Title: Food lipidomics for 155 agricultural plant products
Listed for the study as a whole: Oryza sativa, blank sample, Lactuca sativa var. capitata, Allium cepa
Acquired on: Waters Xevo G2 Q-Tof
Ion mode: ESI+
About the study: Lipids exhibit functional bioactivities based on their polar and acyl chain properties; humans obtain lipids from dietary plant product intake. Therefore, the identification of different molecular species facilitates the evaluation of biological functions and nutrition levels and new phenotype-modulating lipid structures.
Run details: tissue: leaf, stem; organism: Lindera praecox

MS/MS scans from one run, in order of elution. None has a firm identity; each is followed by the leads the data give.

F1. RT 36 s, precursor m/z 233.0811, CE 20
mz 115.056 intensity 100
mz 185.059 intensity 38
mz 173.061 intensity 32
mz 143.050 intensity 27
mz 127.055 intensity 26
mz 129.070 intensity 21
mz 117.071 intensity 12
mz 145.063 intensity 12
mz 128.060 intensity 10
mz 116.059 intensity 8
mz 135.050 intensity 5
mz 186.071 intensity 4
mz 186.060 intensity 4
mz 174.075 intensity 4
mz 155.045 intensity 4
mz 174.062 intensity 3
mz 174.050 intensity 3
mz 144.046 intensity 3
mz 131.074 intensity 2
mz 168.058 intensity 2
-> The ion is C13H13O4+. This scan alone may not settle the call.

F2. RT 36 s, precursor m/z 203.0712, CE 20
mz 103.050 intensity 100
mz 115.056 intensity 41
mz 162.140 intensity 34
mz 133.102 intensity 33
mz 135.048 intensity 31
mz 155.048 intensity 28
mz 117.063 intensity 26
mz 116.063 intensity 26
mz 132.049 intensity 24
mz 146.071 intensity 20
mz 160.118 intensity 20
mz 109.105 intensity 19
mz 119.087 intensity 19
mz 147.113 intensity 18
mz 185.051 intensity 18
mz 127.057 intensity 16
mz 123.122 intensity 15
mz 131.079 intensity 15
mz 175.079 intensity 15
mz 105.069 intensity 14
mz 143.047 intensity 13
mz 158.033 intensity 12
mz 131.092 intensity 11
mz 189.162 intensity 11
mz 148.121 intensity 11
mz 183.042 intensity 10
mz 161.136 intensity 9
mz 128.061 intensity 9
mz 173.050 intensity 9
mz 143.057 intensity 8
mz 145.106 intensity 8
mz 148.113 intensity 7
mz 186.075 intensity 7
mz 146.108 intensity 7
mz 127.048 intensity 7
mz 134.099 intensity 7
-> The ion is C12H11O3+. This scan alone may not settle the call. Much of the strong signal is not assigned to this ion.

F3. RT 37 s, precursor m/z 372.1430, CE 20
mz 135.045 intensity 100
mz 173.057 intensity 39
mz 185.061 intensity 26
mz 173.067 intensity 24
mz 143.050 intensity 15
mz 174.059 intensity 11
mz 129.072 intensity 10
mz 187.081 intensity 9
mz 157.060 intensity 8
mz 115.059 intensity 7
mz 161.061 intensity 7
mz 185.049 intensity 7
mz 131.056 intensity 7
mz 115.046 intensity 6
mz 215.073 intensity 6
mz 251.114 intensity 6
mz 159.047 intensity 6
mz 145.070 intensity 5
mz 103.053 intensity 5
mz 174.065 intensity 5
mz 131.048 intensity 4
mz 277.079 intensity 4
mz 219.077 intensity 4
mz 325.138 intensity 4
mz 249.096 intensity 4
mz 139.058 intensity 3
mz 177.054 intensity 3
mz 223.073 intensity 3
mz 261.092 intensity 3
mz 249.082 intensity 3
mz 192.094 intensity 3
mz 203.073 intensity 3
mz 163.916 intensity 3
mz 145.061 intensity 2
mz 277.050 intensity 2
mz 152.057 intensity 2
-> The ion is C20H22NO6+. This scan alone may not settle the call.

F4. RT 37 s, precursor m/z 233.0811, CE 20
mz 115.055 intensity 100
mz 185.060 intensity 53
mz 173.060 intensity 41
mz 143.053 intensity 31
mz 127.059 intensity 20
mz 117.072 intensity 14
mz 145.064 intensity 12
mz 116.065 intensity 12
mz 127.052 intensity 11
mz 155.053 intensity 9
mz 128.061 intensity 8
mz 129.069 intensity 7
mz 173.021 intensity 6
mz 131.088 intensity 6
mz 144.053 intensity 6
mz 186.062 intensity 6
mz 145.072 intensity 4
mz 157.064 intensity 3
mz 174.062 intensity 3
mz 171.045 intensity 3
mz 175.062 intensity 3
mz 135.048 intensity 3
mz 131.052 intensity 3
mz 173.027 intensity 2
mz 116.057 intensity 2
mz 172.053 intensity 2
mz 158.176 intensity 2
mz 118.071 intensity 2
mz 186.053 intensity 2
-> Likely formula C13H12O4 ([M+H]+, ion C13H13O4+). This scan alone may not settle the call.
Peak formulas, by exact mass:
  185.060 C12H9O2+ (CH4O2 lost)
  173.060 C11H9O2+ (C2H4O2 lost)
  145.064 C10H9O+ (C3H4O3 lost)
  129.069 C10H9+
  115.055 C9H7+
Structure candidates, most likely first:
  0.07 Samin, OC1OCC2C(c3ccc4c(c3)OCO4)OCC12 as [M+H-H2O]+
  0.04 O=C1CC(C=Cc2ccc3c(c2)OCO3)CO1 as [M+H]+ (in silico)
  0.04 5-(1,3-benzodioxol-5-yl)-3-methylpenta-2,4-dienoic acid, CC(C=Cc1ccc2c(c1)OCO2)=CC(=O)O as [M+H]+
  0.85 none of these

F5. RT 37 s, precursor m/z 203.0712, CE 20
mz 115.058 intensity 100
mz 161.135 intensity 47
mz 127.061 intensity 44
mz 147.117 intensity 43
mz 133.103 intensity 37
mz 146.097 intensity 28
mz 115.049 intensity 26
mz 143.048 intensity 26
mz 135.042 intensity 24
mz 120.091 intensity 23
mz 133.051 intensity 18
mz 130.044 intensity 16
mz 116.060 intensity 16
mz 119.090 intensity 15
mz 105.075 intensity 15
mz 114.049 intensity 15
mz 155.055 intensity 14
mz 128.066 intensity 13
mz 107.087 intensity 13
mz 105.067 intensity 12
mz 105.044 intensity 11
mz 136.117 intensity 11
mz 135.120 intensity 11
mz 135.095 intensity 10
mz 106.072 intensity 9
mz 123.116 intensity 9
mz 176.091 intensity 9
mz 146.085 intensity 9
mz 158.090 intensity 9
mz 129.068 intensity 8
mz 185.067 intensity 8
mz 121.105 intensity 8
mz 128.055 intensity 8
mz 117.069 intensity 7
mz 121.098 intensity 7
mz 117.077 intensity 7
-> The ion is C12H11O3+. This scan alone may not settle the call. Much of the strong signal is not assigned to this ion.

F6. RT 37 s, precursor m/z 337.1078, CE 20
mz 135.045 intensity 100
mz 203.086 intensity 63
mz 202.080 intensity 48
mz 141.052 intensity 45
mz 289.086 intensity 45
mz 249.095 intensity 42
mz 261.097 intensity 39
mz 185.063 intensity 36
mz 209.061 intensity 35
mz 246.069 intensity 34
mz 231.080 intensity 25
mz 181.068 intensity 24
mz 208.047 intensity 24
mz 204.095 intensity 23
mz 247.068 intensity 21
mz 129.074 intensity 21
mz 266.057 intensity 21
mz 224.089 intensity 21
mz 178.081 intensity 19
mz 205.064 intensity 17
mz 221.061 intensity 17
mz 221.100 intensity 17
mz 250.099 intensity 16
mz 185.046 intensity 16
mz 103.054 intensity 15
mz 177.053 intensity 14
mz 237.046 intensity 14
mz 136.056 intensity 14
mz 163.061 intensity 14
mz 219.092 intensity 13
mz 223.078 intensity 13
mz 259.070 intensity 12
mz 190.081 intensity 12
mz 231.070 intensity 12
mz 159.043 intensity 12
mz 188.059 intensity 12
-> Best ion formula, uncertain: C20H17O5+. Much of the strong signal is not assigned to this ion.

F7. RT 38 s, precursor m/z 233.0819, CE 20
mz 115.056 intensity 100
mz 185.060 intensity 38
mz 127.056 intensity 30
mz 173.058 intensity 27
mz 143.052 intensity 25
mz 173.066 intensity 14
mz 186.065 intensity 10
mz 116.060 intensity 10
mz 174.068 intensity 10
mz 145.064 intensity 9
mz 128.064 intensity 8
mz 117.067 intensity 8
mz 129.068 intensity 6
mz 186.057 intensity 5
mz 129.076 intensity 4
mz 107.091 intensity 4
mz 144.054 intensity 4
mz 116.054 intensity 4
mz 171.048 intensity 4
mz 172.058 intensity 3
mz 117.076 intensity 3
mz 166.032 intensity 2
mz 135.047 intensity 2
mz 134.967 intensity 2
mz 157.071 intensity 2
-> The ion is C13H13O4+. This scan alone may not settle the call. Much of the strong signal is not assigned to this ion.

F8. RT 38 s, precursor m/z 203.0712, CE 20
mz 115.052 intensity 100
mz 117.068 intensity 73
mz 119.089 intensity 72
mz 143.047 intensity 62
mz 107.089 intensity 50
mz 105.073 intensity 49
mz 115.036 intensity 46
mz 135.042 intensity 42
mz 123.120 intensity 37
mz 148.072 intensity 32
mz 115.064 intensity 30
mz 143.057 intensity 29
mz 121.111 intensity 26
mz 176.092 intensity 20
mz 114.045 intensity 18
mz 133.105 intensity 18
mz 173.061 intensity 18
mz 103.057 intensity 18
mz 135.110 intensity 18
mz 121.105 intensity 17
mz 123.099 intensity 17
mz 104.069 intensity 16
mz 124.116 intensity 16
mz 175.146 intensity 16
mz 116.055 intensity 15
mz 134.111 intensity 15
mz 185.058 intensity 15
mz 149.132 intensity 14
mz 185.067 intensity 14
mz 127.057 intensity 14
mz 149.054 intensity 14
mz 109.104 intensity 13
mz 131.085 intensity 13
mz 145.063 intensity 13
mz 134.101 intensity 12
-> The ion is C12H11O3+. This scan alone may not settle the call. Much of the strong signal is not assigned to this ion.

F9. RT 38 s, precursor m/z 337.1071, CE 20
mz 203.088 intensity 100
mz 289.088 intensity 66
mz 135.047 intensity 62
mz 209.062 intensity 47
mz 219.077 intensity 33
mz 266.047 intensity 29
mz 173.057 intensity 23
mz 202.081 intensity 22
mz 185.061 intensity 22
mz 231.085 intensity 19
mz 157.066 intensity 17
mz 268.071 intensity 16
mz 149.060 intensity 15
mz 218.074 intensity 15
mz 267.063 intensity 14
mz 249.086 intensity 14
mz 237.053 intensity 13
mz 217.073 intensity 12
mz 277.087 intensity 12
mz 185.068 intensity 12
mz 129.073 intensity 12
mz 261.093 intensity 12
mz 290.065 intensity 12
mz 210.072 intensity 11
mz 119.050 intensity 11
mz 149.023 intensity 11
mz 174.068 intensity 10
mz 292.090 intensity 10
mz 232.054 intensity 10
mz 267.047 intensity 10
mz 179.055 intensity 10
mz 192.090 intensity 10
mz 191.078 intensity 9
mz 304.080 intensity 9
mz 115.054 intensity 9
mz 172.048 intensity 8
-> The ion is C20H17O5+. Much of the strong signal is not assigned to this ion.

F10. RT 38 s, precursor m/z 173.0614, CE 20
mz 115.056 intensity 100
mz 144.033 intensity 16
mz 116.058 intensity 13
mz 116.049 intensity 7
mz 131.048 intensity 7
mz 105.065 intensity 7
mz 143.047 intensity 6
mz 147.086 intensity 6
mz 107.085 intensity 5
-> Unassigned.

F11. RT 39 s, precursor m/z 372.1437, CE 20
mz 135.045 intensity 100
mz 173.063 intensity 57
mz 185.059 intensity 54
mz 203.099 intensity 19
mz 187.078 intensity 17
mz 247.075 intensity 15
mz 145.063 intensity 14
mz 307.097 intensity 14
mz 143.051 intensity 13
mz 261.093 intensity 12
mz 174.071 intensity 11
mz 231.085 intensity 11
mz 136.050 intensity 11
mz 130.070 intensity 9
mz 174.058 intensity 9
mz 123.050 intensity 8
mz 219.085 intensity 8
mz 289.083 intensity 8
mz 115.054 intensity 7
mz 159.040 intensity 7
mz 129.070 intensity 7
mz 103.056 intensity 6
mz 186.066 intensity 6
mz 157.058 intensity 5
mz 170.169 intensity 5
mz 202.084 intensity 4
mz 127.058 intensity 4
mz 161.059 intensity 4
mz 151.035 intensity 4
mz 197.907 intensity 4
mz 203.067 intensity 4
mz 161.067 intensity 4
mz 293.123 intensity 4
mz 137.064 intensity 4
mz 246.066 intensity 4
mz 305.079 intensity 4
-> Tentatively Sesamin, c1cc2c(cc1C1OCC3C(c4ccc5c(c4)OCO5)OCC13)OCO2 or a related isomer (C20H18O6, [M+NH4]+). This scan alone may not settle the call.
Peak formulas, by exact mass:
  307.097 C19H15O4+ (CH7NO2 lost)
  247.075 C17H11O2+
  231.085 C10H15O6+
  219.085 C9H15O6+
  185.059 C12H9O2+
  161.059 C10H9O2+
  135.045 C8H7O2+
  129.070 C10H9+
  115.054 C9H7+
Structure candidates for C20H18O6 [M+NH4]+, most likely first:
  0.24 Sesamin, c1cc2c(cc1C1OCC3C(c4ccc5c(c4)OCO5)OCC13)OCO2
  0.07 c1cc2c(c(C3OCC4C(c5ccc6c(c5)OCO6)OCC34)c1)OCO2
  0.69 none of these

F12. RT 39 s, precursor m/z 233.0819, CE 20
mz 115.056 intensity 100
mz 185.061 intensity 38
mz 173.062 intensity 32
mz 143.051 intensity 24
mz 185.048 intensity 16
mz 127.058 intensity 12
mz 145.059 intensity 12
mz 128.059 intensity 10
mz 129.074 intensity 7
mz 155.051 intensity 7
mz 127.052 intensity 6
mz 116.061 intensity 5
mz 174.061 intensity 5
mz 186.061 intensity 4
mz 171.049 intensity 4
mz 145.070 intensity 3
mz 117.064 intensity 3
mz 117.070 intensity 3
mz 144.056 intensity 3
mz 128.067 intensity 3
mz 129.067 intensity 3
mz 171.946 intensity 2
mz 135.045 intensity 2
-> The ion is C13H13O4+. This scan alone may not settle the call. Much of the strong signal is not assigned to this ion.

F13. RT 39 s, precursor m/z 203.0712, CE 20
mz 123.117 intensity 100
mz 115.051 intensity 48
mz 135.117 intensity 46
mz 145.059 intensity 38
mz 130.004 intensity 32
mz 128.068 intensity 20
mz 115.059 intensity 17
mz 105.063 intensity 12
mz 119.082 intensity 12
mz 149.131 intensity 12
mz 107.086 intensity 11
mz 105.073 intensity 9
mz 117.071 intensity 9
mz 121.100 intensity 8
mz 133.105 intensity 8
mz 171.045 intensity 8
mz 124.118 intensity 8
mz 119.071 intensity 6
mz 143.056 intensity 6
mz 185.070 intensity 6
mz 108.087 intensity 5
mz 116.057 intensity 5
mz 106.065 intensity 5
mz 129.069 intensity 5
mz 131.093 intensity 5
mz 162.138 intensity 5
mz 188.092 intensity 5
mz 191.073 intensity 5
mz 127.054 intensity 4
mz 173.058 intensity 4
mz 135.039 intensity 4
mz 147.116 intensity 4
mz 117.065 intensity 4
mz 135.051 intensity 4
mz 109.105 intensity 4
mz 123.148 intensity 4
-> Best ion formula, uncertain: C12H11O3+. This scan alone may not settle the call. Much of the strong signal is not assigned to this ion.

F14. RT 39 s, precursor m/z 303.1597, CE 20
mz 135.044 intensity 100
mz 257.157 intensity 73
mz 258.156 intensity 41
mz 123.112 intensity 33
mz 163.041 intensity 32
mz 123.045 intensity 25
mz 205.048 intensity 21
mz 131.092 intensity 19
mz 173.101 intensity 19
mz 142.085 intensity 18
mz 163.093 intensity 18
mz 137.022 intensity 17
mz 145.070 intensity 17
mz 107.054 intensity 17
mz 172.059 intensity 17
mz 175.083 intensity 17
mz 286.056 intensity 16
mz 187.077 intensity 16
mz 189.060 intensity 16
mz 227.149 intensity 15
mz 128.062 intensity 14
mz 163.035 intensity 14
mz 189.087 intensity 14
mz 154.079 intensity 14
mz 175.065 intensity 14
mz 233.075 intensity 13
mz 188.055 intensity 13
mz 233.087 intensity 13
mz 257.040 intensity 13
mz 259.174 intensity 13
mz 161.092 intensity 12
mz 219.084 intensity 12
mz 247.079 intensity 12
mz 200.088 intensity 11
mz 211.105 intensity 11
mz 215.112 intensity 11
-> Best ion formula, uncertain: C18H23O4+. Much of the strong signal is not assigned to this ion.

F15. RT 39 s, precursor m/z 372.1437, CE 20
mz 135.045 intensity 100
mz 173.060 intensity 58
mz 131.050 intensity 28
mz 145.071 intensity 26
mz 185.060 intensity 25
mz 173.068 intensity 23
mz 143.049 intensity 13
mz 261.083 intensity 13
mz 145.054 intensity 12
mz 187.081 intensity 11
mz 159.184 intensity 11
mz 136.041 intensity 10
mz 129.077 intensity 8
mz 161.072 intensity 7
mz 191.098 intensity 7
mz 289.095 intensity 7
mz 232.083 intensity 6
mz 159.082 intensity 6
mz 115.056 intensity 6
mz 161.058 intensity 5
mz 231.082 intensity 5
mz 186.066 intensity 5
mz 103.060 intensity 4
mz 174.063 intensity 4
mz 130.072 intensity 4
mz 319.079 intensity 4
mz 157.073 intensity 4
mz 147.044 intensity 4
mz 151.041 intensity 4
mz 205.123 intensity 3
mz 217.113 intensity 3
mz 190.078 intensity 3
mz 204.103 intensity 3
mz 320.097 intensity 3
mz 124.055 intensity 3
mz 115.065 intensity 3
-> The ion is C20H22NO6+.

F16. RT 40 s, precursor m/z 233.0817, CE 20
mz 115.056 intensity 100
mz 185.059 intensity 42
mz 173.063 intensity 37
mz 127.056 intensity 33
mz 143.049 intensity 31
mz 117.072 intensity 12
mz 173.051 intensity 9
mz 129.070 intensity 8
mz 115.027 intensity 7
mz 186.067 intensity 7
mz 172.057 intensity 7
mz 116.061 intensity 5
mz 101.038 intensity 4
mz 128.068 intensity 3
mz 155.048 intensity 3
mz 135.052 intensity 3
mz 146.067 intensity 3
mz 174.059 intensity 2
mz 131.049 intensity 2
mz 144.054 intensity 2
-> The ion is C13H13O4+. This scan alone may not settle the call. Much of the strong signal is not assigned to this ion.
